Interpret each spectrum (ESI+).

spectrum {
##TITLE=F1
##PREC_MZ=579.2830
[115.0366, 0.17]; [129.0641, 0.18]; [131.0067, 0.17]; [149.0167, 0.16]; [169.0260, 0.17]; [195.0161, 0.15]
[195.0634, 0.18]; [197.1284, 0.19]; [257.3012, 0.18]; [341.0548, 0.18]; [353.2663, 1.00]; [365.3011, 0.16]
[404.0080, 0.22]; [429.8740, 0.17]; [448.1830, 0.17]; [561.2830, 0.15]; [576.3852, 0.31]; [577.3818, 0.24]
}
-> Tentatively the lipid SQMG 16:0 (C25H48O11S, [M+Na]+). A better scan would help confirm this. Confidence 0.66. RT 6.5 min.
Assigned peaks: 115.0366 = C3H8NaO3+

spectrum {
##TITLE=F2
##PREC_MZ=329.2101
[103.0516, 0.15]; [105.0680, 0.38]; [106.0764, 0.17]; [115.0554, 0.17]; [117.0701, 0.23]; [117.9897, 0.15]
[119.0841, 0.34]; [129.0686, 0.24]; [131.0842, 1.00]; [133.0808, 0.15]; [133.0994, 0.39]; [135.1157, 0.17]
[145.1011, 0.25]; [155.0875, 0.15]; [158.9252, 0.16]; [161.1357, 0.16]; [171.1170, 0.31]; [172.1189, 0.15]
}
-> Best ion formula, uncertain: C21H29O3+. Confidence 0.81. RT 6.7 min.
Assigned peaks: 171.1170 = C13H15+ | 145.1011 = C11H13+ | 135.1157 = C10H15+ | 133.0994 = C10H13+ | 131.0842 = C10H11+ | 129.0686 = C10H9+ | 119.0841 = C9H11+ | 117.0701 = C9H9+ | 115.0554 = C9H7+ | 105.0680 = C8H9+
Candidates for C21H28O3 [M+H]+, with the chance of each: Furospongolide, CC(=CCCc1ccoc1)CCC=C(C)CCCC1=CC(=O)OC1, p=0.13 | something else, p=0.87

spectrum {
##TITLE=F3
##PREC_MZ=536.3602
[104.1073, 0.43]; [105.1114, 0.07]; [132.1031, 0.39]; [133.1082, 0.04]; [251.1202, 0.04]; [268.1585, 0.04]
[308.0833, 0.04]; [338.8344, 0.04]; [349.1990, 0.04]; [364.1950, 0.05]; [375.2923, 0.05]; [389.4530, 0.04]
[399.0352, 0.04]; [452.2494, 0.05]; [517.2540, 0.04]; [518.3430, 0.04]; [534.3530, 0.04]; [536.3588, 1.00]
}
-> [M+H]+ of C30H49NO7; a weak lead is LDGCC 20:5, CCC=CCC=CCC=CCC=CCC=CCCCC(=O)OCC(O)COC(OCC[N+](C)(C)C)C(=O)[O-] or something close to it. Confidence 0.57. RT 5.9 min.
Assigned peaks: 518.3430 = C30H48NO6+ (loss of H2O) | 349.1990 = C20H29O5+ | 132.1031 = C6H14NO2+ | 104.1073 = C5H14NO+
Candidates for C30H49NO7 [M+H]+, with the chance of each: LDGCC 20:5, CCC=CCC=CCC=CCC=CCC=CCCCC(=O)OCC(O)COC(OCC[N+](C)(C)C)C(=O)[O-], p=0.13 | something else, p=0.87

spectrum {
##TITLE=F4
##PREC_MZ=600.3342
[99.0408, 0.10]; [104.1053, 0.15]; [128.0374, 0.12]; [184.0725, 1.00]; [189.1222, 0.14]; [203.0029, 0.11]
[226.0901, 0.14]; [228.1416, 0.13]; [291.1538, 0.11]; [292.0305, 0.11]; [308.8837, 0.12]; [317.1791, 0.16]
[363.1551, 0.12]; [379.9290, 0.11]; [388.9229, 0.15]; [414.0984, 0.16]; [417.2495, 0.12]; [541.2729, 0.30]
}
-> Best ion formula, uncertain: C30H51NO9P+. A better scan would help confirm this. Confidence 0.80. RT 5.5 min.
Assigned peaks: 363.1551 = C16H28O7P+ | 184.0725 = C5H15NO4P+ | 104.1053 = C5H14NO+

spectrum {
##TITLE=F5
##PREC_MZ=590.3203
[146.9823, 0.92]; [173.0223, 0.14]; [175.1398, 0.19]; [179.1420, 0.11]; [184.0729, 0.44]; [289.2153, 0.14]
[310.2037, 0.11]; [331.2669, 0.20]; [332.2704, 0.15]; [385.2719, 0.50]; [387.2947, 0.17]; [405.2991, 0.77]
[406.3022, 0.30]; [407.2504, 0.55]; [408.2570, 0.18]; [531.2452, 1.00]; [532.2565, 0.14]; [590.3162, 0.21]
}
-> Tentatively the lipid LPC 22:6 (C30H50NO7P, [M+Na]+). A better scan would help confirm this. Confidence 0.57. RT 6.0 min.
Assigned peaks: 590.3162 = precursor | 531.2452 = C27H41NaO7P+ (loss of C3H9N) | 331.2669 = C22H35O2+

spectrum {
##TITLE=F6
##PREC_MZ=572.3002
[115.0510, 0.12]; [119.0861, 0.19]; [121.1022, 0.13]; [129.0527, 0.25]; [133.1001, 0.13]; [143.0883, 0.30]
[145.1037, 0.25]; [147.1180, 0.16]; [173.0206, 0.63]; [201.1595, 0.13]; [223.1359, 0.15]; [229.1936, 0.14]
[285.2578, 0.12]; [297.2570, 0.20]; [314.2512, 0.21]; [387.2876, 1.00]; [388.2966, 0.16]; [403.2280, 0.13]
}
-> Best ion formula, uncertain: C28H47NO9P+. Another ion of the same compound would help confirm this. Confidence 0.57. RT 5.6 min.
Assigned peaks: 388.2966 = C21H43NO3P+ | 387.2876 = C25H39O3+ | 314.2512 = C21H32NO+ | 297.2570 = C22H33+ | 285.2578 = C21H33+ | 229.1936 = C17H25+ | 173.0206 = C3H10O6P+ | 147.1180 = C11H15+ | 133.1001 = C10H13+ | 129.0527 = C6H9O3+ | 121.1022 = C9H13+ | 119.0861 = C9H11+

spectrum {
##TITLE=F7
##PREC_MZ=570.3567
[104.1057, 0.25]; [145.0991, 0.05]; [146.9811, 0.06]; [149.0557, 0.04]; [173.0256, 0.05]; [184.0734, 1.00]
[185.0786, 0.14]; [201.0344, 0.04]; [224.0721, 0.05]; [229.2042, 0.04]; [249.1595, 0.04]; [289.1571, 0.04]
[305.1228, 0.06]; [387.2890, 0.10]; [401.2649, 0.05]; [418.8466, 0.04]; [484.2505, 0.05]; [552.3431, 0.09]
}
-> Probably LPC 22:5, C30H52NO7P, as [M+H]+. Confidence 0.81. RT 6.2 min.
Assigned peaks: 552.3431 = C30H51NO6P+ (loss of H2O) | 484.2505 = C24H39NO7P+ (loss of C6H14) | 387.2890 = C25H39O3+ | 249.1595 = C12H26O3P+ | 224.0721 = C14H10NO2+ | 104.1057 = C5H14NO+

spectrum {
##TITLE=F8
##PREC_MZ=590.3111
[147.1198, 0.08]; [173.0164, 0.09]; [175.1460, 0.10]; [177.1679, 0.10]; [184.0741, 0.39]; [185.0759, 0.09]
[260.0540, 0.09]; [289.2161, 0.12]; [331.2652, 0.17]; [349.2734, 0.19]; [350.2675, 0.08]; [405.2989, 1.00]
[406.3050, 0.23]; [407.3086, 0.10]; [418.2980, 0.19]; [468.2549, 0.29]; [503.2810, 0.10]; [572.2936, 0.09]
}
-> Tentatively the lipid PS 22:3 (C28H48NO10P, [M+H]+). Confidence 0.57. RT 5.5 min.
Assigned peaks: 572.2936 = C28H47NO9P+ (loss of H2O) | 418.2980 = C25H40NO4+ | 405.2989 = C25H41O4+ | 350.2675 = C21H36NO3+ | 349.2734 = C22H37O3+ | 331.2652 = C22H35O2+ | 289.2161 = C19H29O2+ | 175.1460 = C13H19+

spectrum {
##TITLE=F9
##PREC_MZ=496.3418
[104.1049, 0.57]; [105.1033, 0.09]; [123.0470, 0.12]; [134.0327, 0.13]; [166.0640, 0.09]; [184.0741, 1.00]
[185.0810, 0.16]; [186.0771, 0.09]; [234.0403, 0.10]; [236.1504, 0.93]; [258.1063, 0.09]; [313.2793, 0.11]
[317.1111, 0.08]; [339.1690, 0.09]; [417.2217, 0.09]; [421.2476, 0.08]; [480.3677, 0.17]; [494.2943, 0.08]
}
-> Composition C24H51NO7P+; not identified further. RT 6.3 min.

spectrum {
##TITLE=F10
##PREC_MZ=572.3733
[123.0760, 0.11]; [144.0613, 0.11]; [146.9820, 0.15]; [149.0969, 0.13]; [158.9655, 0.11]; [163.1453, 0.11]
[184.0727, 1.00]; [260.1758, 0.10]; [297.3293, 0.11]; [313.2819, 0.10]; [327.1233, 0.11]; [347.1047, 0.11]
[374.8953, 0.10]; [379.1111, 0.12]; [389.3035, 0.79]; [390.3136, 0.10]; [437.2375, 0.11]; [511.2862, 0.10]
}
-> Best ion formula, uncertain: C30H55NO7P+. Confidence 0.57. RT 6.5 min.
Assigned peaks: 389.3035 = C25H41O3+ | 184.0727 = C5H15NO4P+ | 149.0969 = C10H13O+

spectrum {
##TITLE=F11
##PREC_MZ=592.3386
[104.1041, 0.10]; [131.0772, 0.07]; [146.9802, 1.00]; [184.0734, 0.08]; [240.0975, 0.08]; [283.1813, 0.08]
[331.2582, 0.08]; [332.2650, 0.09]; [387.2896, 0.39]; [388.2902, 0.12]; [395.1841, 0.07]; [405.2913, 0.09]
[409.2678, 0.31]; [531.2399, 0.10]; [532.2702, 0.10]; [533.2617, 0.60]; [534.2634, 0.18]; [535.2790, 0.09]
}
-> Best ion formula, uncertain: C30H52NNaO7P+. RT 6.1 min.

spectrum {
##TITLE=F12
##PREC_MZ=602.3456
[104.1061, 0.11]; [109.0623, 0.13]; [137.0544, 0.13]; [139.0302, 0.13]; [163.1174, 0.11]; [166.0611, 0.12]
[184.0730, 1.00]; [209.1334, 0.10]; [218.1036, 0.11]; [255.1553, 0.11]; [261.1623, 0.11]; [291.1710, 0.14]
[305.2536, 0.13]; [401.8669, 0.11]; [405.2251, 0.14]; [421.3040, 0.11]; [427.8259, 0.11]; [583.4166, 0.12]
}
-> Best ion formula, uncertain: C30H53NO9P+. Confidence 0.70. RT 5.2 min.
Assigned peaks: 218.1036 = C9H16NO5+ | 209.1334 = C16H17+ | 184.0730 = C5H15NO4P+ | 166.0611 = C5H13NO3P+ | 104.1061 = C5H14NO+

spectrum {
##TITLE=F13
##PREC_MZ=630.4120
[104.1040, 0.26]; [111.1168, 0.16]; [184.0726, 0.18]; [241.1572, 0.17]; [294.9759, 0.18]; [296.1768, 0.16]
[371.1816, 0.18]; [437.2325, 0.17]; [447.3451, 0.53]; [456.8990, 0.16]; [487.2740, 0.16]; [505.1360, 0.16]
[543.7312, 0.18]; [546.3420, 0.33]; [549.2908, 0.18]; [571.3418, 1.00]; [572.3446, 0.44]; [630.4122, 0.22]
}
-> Tentatively the lipid PC 23:0 (C31H62NO8P, [M+Na]+). Another ion of the same compound would help confirm this. Confidence 0.60. RT 6.8 min.
Assigned peaks: 630.4122 = precursor | 571.3418 = C28H53NaO8P+ (loss of C3H9N) | 487.2740 = C23H45NaO7P+ | 371.1816 = C15H32O8P+ | 111.1168 = C8H15+

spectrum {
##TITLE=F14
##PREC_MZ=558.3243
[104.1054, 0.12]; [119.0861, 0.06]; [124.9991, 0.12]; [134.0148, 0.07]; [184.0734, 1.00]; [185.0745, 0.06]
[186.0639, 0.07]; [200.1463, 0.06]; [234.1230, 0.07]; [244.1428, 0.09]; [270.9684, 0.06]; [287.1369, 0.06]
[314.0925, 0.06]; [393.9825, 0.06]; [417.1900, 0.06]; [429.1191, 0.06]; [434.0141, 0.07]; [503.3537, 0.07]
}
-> Tentatively the lipid PC 20:4 (C28H48NO8P, [M+H]+). A better scan would help confirm this. Confidence 0.51. RT 5.1 min.
Assigned peaks: 234.1230 = C10H21NO3P+ | 184.0734 = C5H15NO4P+ | 124.9991 = C2H6O4P+ | 119.0861 = C9H11+ | 104.1054 = C5H14NO+

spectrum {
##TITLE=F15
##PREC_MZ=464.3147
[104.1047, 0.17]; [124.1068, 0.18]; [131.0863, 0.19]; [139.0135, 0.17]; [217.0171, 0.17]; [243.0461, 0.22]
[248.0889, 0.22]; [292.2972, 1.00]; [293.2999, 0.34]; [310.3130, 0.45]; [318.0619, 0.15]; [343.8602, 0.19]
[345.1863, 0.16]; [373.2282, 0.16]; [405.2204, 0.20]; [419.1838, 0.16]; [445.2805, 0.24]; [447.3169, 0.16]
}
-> Composition C23H47NO6P+; not identified further. A better scan would help confirm this. Much of the strong signal is not assigned to this ion. RT 6.5 min.

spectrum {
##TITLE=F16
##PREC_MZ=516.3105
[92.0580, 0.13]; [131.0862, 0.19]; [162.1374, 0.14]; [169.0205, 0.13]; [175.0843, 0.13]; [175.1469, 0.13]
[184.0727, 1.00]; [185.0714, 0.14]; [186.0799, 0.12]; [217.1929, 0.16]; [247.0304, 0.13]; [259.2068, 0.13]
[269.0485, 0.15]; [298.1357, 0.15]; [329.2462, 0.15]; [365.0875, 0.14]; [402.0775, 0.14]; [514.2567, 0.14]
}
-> Best ion formula, uncertain: C26H47NO7P+. A better scan would help confirm this. Confidence 0.76. RT 5.5 min.
Assigned peaks: 329.2462 = C22H33O2+ | 259.2068 = C18H27O+ | 217.1929 = C16H25+ | 184.0727 = C5H15NO4P+ | 175.1469 = C13H19+ | 131.0862 = C10H11+

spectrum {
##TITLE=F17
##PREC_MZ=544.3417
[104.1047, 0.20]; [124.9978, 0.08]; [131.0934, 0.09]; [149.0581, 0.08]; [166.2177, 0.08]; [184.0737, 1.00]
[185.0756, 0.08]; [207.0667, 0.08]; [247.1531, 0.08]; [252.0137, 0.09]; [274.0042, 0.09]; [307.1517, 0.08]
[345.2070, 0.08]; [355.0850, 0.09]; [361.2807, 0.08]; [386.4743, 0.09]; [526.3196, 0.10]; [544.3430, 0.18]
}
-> Best ion formula, uncertain: C28H51NO7P+. Confidence 0.82. RT 6.1 min.
Assigned peaks: 544.3430 = precursor | 207.0667 = C11H11O4+ | 149.0581 = C9H9O2+

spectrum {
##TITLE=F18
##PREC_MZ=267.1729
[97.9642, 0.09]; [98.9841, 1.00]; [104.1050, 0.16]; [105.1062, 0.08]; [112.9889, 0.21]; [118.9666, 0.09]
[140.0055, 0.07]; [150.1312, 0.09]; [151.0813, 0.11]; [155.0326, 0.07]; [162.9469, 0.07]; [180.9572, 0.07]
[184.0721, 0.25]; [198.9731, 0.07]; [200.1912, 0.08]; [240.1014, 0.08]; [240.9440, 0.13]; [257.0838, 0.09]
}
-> Best ion formula, uncertain: C12H28O4P+. Confidence 0.66. RT 6.3 min.
Assigned peaks: 98.9841 = H4O4P+

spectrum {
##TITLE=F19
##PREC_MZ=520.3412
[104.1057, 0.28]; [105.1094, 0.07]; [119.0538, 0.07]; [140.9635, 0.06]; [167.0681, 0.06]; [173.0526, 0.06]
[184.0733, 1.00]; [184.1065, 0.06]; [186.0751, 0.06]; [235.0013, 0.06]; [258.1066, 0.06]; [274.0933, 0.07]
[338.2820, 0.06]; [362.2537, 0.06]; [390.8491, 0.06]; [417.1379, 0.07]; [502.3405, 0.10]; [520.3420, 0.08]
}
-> Tentatively the lipid LPC 18:2 (C26H50NO7P, [M+H]+). Confidence 0.57. RT 6.1 min.
Assigned peaks: 520.3420 = precursor | 184.0733 = C5H15NO4P+ | 104.1057 = C5H14NO+

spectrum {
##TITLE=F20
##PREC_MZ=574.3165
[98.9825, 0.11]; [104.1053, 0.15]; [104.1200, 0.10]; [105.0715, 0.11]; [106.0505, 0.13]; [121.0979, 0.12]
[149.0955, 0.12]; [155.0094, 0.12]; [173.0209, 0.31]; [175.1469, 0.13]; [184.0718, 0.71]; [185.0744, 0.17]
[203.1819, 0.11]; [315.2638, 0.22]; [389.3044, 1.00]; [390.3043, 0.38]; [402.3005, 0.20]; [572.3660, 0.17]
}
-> Tentatively the lipid LPS 22:4 (C28H48NO9P, [M+H]+). Confidence 0.57. RT 6.5 min.
Assigned peaks: 402.3005 = C25H40NO3+ | 389.3044 = C25H41O3+ | 184.0718 = C5H15NO4P+ | 175.1469 = C13H19+ | 173.0209 = C3H10O6P+ | 155.0094 = C3H8O5P+ | 149.0955 = C10H13O+ | 106.0505 = C3H8NO3+ | 105.0715 = C8H9+ | 104.1053 = C5H14NO+ | 98.9825 = H4O4P+

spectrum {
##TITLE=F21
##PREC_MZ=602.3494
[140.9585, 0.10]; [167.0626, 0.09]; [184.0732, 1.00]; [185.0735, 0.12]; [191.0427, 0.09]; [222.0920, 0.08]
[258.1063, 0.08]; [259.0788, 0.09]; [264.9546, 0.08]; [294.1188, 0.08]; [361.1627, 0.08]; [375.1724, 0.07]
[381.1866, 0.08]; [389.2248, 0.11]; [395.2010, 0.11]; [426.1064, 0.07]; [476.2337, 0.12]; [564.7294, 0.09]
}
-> Best ion formula, uncertain: C30H53NO9P+. A better scan would help confirm this. Confidence 0.72. RT 5.5 min.
Assigned peaks: 395.2010 = C21H32O5P+ | 361.1627 = C13H30O9P+ | 222.0920 = C15H12NO+ | 184.0732 = C5H15NO4P+ | 140.9585 = CH2O6P+

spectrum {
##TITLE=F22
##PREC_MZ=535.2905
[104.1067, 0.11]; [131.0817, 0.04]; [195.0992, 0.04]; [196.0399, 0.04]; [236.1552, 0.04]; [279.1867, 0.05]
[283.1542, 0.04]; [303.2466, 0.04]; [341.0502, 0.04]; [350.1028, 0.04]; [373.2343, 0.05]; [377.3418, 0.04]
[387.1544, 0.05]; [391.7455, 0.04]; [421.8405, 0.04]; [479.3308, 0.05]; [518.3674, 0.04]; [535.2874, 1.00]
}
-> Best ion formula, uncertain: C27H44NaO9+. Another ion of the same compound would help confirm this. RT 5.9 min.

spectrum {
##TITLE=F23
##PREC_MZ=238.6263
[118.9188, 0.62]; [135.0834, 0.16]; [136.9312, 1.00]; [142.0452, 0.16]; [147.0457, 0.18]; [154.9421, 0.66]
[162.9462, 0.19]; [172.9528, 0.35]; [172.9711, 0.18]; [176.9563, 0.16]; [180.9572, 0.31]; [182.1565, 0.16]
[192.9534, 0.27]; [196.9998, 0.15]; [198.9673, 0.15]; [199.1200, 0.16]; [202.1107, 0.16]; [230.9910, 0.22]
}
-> Likely inorganic or metal-containing ion. A better scan would help confirm this. Confidence 0.76. RT 6.4 min.

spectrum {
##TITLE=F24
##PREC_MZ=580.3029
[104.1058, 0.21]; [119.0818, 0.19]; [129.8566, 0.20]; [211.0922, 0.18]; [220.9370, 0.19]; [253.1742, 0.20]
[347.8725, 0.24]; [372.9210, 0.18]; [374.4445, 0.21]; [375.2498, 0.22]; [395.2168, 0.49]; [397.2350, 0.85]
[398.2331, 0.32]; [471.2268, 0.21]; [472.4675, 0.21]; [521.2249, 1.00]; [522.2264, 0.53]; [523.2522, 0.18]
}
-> Tentatively the lipid PC 20:4 (C28H48NO8P, [M+Na]+). Another ion of the same compound would help confirm this. Confidence 0.51. RT 5.1 min.
Assigned peaks: 522.2264 = C24H38NNaO8P+ (loss of C4H10) | 521.2249 = C25H39NaO8P+ (loss of C3H9N) | 211.0922 = C9H16NaO4+ | 104.1058 = C5H14NO+

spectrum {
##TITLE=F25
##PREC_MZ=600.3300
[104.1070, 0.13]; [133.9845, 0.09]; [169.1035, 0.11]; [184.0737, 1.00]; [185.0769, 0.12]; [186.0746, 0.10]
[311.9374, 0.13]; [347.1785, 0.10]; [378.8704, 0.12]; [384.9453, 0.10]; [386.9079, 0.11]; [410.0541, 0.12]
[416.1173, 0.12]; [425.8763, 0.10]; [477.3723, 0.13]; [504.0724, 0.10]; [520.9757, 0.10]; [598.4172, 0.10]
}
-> Best ion formula, uncertain: C30H51NO9P+. Confidence 0.80. RT 4.9 min.
Assigned peaks: 347.1785 = C20H28O3P+ | 186.0746 = C8H12NO4+ | 104.1070 = C5H14NO+

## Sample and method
Source: Acropora yongei
MS platform: maXis
Sample: extract: 70% methanol; method: C18 UPLC, positive ESI, maXis Q-TOF; material: coral tissue extract
Title: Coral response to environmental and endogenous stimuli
Tags: coral, bleaching, growth, ontogeny
Repository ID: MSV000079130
